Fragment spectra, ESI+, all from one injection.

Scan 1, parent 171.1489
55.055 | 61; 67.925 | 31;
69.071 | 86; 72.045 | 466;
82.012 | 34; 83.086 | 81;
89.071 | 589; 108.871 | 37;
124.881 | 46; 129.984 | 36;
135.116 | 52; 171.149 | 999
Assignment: Likely formula C9H18N2O ([M+H]+, ion C9H19N2O+). Elutes at 15.2 min.
Assigned peaks: 55.055 = C4H7+ | 69.071 = C5H9+ | 72.045 = C3H6NO+ loss of C6H13N | 83.086 = C6H11+ loss of C3H8N2O | 89.071 = C3H9N2O+ loss of C6H10 | 171.149 = C9H19N2O+ (precursor)
Possible structures for C9H18N2O [M+H]+ (probability): 3-Cyclohexyl-1,1-dimethylurea, CN(C)C(=O)NC1CCCCC1, p=0.27 | not listed, p=0.73

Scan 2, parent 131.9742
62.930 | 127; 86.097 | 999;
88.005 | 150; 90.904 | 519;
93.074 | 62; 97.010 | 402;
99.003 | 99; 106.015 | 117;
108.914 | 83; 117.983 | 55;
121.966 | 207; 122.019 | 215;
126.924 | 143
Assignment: Reads as inorganic or metal-containing ion. A better scan would help confirm this. Elutes at 15.3 min.

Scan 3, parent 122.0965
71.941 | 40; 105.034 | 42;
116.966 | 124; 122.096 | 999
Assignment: Best ion formula, uncertain: C8H12N+. A better scan would help confirm this. Elutes at 15.3 min.

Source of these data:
Acquired on: Q Exactive
This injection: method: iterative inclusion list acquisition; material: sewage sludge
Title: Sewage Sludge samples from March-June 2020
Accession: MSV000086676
